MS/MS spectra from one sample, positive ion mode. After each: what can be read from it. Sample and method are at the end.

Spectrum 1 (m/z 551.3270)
[268.2642, 6] | [282.2800, 16] | [296.2956, 16] | [327.0789, 25] C18H16O4P+ | [383.1417, 74] C22H24O4P+ (loss of C12H24) | [384.1447, 6] | [439.2043, 100] C26H32O4P+ (loss of C8H16) | [440.2079, 10] | [495.2670, 54] C30H40O4P+ (loss of C4H8) | [496.2697, 7]
Call: Tentatively bis(2,4-ditert-butylphenyl) phenyl phosphate, CC(C)(C)c1ccc(OP(=O)(Oc2ccccc2)Oc2ccc(C(C)(C)C)cc2C(C)(C)C)c(C(C)(C)C)c1 (C34H47O4P, [M+H]+). Class: Organic phosphoric acids and derivatives. Confidence 0.53. Retention time: 58.7 min.
Ranked candidates for C34H47O4P [M+H]+: bis(2,4-ditert-butylphenyl) phenyl phosphate, CC(C)(C)c1ccc(OP(=O)(Oc2ccccc2)Oc2ccc(C(C)(C)C)cc2C(C)(C)C)c(C(C)(C)C)c1 (0.53); other (0.47)

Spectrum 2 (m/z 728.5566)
[294.2979, 2] | [337.2781, 26] C24H35N+• | [339.3133, 7] | [364.2690, 48] | [365.3083, 18] C26H39N+• | [390.2964, 30] | [392.2720, 100] | [392.8885, 3] | [587.6069, 4] | [710.6031, 20]
Call: Tentative composition C41H79NO7P+. Confidence 0.70. Retention time: 58.8 min.

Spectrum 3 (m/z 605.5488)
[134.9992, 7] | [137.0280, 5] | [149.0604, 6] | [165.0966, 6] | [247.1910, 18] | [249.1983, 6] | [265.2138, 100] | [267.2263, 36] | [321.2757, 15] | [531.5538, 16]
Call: Tentative composition C39H73O4+. Retention time: 58.8 min.

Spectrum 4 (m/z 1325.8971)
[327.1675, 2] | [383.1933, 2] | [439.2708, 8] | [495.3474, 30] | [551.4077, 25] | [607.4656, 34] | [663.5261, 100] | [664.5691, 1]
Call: The ion is C84H127O8P2+. This ion alone may not settle the call. Some main peaks are unassigned, so the spectrum may be mixed. Retention time: 58.8 min.

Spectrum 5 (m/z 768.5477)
[95.0854, 14] C7H11+ | [97.1011, 7] C7H13+ | [109.1012, 9] C8H13+ | [120.9662, 100] | [164.0085, 78] C2H8NNaO4P+ | [184.0735, 29] | [265.2530, 8] C18H33O+ | [441.2383, 10] C21H39NaO6P+ | [605.5513, 62] C39H73O4+ (loss of C2H7NNaO4P) | [627.5331, 24] C39H72NaO4+ (loss of C2H8NO4P)
Call: The ion is C41H80NNaO8P+. Class: Glycerophospholipids. Confidence 0.97. Retention time: 58.8 min.

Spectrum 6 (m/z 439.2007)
[327.0789, 100] C18H16O4P+ (loss of C8H16) | [328.0825, 14] | [383.1418, 93] C22H24O4P+ (loss of C4H8) | [384.1449, 17] | [439.2047, 33] precursor
Call: Tentative composition C26H32O4P+. Possibly formed in the source. Confidence 0.78. Retention time: 58.9 min.

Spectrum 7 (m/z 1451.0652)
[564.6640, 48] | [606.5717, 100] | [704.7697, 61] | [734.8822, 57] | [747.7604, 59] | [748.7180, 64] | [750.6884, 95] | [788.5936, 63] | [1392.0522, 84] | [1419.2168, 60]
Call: Tentative composition C79H154NO17P2+. Some main peaks are unassigned, so the spectrum may be mixed. Retention time: 58.9 min.

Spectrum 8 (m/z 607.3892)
[383.1418, 3] | [439.2039, 25] C26H32O4P+ (loss of C12H24) | [495.2663, 100] C30H40O4P+ (loss of C8H16) | [551.3291, 25] C34H48O4P+ (loss of C4H8) | [607.3917, 2] precursor
Call: Ion C38H56O4P+, likely [M+H]+ of C38H55O4P; structure open. Class: Organic phosphoric acids and derivatives. Confidence 0.88. Retention time: 58.9 min.
Ranked candidates for C38H55O4P [M+H]+: CC(C)(C)c1ccc(OP(=O)(Oc2ccc(C(C)(C)C)cc2C(C)(C)C)Oc2ccc(C(C)(C)C)cc2C(C)(C)C)cc1 (in silico) (0.16); (2-tert-butylphenyl) bis(2,4-ditert-butylphenyl) phosphate, CC(C)(C)c1ccc(OP(=O)(Oc2ccccc2C(C)(C)C)Oc2ccc(C(C)(C)C)cc2C(C)(C)C)c(C(C)(C)C)c1 (0.04); other (0.80)

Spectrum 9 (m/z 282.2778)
[95.0854, 7] C7H11+ (loss of C11H25NO) | [97.1011, 12] C7H13+ (loss of C11H23NO) | [111.1169, 9] C8H15+ (loss of C10H21NO) | [114.0914, 10] C6H12NO+ (loss of C12H24) | [128.1071, 9] C7H14NO+ (loss of C11H22) | [135.1170, 12] C10H15+ (loss of C8H21NO) | [149.1327, 11] C11H17+ (loss of C7H19NO) | [247.2425, 34] C18H31+ (loss of H2O + NH3) | [265.2530, 31] C18H33O+ (loss of NH3) | [282.2795, 100] precursor
Call: A weak lead: FA 18:1 amide, C18H35NO, [M+H]+. Confidence 0.61. Retention time: 59.0 min.

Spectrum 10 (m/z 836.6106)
[95.0854, 7] C7H11+ | [97.1011, 3] | [109.1012, 5] C8H13+ | [121.1014, 4] | [124.9999, 3] | [146.9820, 100] C2H5NaO4P+ | [184.0735, 43] | [467.2538, 4] | [631.5665, 24] | [653.5483, 19]
Call: Ion C46H88NNaO8P+, likely [M+Na]+ of C46H88NO8P; structure open. A better scan would help confirm this. Confidence 0.75. Retention time: 59.1 min.

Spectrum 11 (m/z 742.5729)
[184.0736, 19] C5H15NO4P+ | [325.2742, 8] C20H37O3+ | [337.2747, 7] C21H37O3+ | [339.2899, 100] C21H39O3+ | [353.3054, 80] C22H41O3+ | [365.3052, 4] C23H41O3+ | [367.3211, 9] C23H43O3+ | [390.2774, 13] C20H41NO4P+ | [404.2928, 17] C21H43NO4P+ | [683.4996, 9] C39H72O7P+ (loss of C3H9N)
Call: Tentative composition C42H81NO7P+. Retention time: 59.2 min.

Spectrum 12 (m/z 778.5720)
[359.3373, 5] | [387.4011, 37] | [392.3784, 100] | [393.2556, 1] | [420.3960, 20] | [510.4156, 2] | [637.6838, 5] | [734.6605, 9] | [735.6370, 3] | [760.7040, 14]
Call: Tentative composition C45H81NO7P+. Some main peaks are unassigned, so the spectrum may be mixed. Retention time: 59.3 min.

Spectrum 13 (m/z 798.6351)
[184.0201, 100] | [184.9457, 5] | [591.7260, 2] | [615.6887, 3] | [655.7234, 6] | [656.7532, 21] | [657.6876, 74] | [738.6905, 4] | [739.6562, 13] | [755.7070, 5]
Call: Tentative composition C46H89NO7P+. Some main peaks are unassigned, so the spectrum may be mixed. Retention time: 59.3 min.

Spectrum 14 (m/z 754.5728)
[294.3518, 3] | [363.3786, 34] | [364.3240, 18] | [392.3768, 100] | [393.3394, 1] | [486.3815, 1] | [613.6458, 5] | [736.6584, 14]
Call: The ion is C43H81NO7P+. A better scan would help confirm this. Some main peaks are unassigned, so the spectrum may be mixed. Retention time: 59.5 min.

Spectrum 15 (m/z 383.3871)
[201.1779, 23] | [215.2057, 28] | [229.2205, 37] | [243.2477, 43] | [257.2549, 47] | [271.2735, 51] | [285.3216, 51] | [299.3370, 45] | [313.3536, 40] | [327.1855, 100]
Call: Tentative composition C25H51O2+. A better scan would help confirm this. Some main peaks are unassigned, so the spectrum may be mixed. Retention time: 59.6 min.

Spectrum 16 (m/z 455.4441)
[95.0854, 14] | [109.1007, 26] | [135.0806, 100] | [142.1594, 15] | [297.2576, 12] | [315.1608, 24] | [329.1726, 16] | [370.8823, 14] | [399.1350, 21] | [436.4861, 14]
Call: Tentative composition C29H59O3+. A better scan would help confirm this. Retention time: 59.6 min.

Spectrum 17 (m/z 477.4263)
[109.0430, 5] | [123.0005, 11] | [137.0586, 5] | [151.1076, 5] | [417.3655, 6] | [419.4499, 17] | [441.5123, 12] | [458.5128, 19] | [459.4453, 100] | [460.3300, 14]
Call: Tentative composition C29H58NaO3+. This ion alone may not settle the call. Retention time: 59.6 min.

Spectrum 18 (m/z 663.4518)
[439.2036, 14] C26H32O4P+ | [495.2661, 100] C30H40O4P+ (loss of C12H24) | [551.3287, 70] C34H48O4P+ (loss of C8H16) | [607.3913, 19] C38H56O4P+ (loss of C4H8) | [663.4531, 2] precursor
Call: [M+H]+ of C42H63O4P; probably Tris(2,4-di-tert-butylphenyl)phosphate, CC(C)(C)c1ccc(OP(=O)(Oc2ccc(C(C)(C)C)cc2C(C)(C)C)Oc2ccc(C(C)(C)C)cc2C(C)(C)C)c(C(C)(C)C)c1 or a near isomer. Confidence 0.75. Retention time: 59.7 min.
Ranked candidates for C42H63O4P [M+H]+: Tris(2,4-di-tert-butylphenyl)phosphate, CC(C)(C)c1ccc(OP(=O)(Oc2ccc(C(C)(C)C)cc2C(C)(C)C)Oc2ccc(C(C)(C)C)cc2C(C)(C)C)c(C(C)(C)C)c1 (0.40); tris(3,5-ditert-butylphenyl) phosphate, CC(C)(C)c1cc(OP(=O)(Oc2cc(C(C)(C)C)cc(C(C)(C)C)c2)Oc2cc(C(C)(C)C)cc(C(C)(C)C)c2)cc(C(C)(C)C)c1 (0.04); other (0.56)

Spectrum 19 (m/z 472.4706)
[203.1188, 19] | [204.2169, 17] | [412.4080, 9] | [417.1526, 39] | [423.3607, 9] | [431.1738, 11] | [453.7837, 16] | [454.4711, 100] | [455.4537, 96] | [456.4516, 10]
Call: Tentative composition C29H62NO3+. A better scan would help confirm this. Some main peaks are unassigned, so the spectrum may be mixed. Retention time: 59.7 min.

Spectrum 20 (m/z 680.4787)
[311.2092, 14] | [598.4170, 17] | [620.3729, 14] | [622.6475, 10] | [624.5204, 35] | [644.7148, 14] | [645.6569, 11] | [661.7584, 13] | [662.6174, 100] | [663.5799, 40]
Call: Tentative composition C42H67NO4P+. This ion alone may not settle the call. Retention time: 59.7 min.

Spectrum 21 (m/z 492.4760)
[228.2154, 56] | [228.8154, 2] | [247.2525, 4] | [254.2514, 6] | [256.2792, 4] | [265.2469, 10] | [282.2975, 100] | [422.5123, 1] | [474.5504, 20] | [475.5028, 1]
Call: The ion is C32H62NO2+. A better scan would help confirm this. Some main peaks are unassigned, so the spectrum may be mixed. Retention time: 59.8 min.

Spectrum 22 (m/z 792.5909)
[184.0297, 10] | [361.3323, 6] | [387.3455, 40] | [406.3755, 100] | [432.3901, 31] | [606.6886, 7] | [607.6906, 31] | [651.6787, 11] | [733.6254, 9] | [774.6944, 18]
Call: Tentative composition C46H83NO7P+. A better scan would help confirm this. Retention time: 59.8 min.

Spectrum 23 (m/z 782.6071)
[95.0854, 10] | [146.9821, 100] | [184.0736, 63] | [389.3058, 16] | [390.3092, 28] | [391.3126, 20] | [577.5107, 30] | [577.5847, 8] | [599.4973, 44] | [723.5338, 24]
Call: Fragments with one fitting formula: 95.0854 C7H11+. Retention time: 59.9 min.

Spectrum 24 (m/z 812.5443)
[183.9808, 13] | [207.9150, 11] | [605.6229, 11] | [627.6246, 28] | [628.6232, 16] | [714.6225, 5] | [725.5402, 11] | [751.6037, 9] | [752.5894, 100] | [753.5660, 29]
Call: Tentative composition C44H79NO10P+. A better scan would help confirm this. Some main peaks are unassigned, so the spectrum may be mixed. Retention time: 59.9 min.

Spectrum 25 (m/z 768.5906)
[146.9821, 54] | [164.0086, 19] | [184.0735, 100] C5H15NO4P+ | [379.3211, 37] C24H43O3+ | [563.5405, 33] C37H71O3+ | [585.5244, 15] C39H69O3+ (loss of C5H14NO4P) | [605.5513, 18] C39H73O4+ (loss of C5H10NO3P) | [627.5313, 28] | [709.5148, 71] C41H74O7P+ (loss of C3H9N) | [768.5912, 12] precursor
Call: A weak lead: PC 36:2, C44H84NO8P, [M+H-H2O]+. A better scan would help confirm this. Confidence 0.59. Retention time: 59.9 min.

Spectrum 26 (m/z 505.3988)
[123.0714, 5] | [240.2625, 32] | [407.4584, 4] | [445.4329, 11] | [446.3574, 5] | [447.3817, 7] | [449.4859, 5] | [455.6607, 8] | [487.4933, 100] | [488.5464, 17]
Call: Tentative composition C30H53N2O4+. A better scan would help confirm this. Retention time: 60.0 min.

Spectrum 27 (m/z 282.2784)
[95.0855, 8] C7H11+ (loss of C11H25NO) | [97.1011, 13] C7H13+ (loss of C11H23NO) | [111.1169, 9] C8H15+ (loss of C10H21NO) | [114.0915, 9] C6H12NO+ (loss of C12H24) | [128.1072, 8] C7H14NO+ (loss of C11H22) | [135.1171, 11] C10H15+ (loss of C8H21NO) | [149.1328, 10] C11H17+ (loss of C7H19NO) | [247.2426, 35] C18H31+ (loss of H2O + NH3) | [265.2531, 31] C18H33O+ (loss of NH3) | [282.2797, 100] precursor
Call: A weak lead: FA 18:1 amide, C18H35NO, [M+H]+. Confidence 0.61. Retention time: 60.0 min.

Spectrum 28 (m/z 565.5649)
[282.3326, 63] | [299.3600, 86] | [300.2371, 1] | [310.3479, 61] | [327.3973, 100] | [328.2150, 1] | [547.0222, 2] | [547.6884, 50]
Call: The ion is C36H73N2O2+. A better scan would help confirm this. Some main peaks are unassigned, so the spectrum may be mixed. Retention time: 60.1 min.

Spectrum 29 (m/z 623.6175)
[281.2957, 50] C18H37N2+ | [282.2793, 90] C18H36NO+ | [283.2834, 14] | [299.3058, 100] C18H39N2O+ | [309.3258, 45] C20H41N2+ | [310.3101, 98] C20H40NO+ | [311.3119, 13] | [327.3372, 91] C20H43N2O+ | [328.3394, 13] | [565.5668, 42] C36H73N2O2+ (loss of C2H6N2)
Call: Tentative composition C38H79N4O2+. A better scan would help confirm this. Confidence 0.72. Retention time: 60.1 min.
Ranked candidates for C38H78N4O2 [M+H]+: CCCCCCCCCCCCCCCC(=O)NCCNCCNCCNC(=O)CCCCCCCCCCCCCCC (0.27); other (0.73)

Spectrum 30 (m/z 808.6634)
[264.2673, 5] | [382.4176, 2] | [419.3989, 2] | [616.6788, 7] C43H86N+ (loss of C5H4O8) | [628.6915, 100] | [629.3558, 2] | [630.6742, 11] | [646.6602, 41] | [749.6180, 2] | [790.6887, 1]
Call: The ion is C48H90NO8+. A better scan would help confirm this. Confidence 0.96. Retention time: 60.4 min.

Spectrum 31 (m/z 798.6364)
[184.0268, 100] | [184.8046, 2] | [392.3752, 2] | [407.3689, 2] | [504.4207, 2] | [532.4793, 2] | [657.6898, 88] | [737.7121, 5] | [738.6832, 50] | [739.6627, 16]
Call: Tentative composition C46H89NO7P+. A better scan would help confirm this. Some main peaks are unassigned, so the spectrum may be mixed. Retention time: 60.4 min.

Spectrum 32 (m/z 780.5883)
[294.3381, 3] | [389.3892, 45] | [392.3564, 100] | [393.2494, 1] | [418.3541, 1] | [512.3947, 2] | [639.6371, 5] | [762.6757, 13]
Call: Probably PE 40:3, C45H84NO8P, as [M+H-H2O]+. A better scan would help confirm this. Confidence 0.74. Retention time: 60.4 min.

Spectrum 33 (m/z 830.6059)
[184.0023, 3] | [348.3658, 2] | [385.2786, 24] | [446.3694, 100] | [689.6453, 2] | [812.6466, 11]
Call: The ion is C49H85NO7P+. A better scan would help confirm this. Confidence 0.95. Retention time: 60.5 min.

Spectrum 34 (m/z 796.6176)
[146.9822, 23] C2H5NaO4P+ | [184.0738, 47] | [185.0775, 1] | [591.5723, 29] C39H75O3+ | [592.5760, 6] | [613.5551, 14] | [614.5581, 3] | [737.5472, 100] C41H79NaO7P+ (loss of C3H9N) | [738.5507, 21] | [796.6198, 29] precursor
Call: Tentative composition C44H88NNaO7P+. Confidence 0.80. Retention time: 60.5 min.

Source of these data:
Species: Homo sapiens
Instrument: LTQ Orbitrap Velos
Preparation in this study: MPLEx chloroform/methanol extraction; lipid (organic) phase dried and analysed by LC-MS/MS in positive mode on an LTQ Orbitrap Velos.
Material: Calu-3 2B4 cells
Time: 12 hours
Treatment: MERS-CoV delta4b mutant infection
Method: lipidomics, positive mode
Dataset: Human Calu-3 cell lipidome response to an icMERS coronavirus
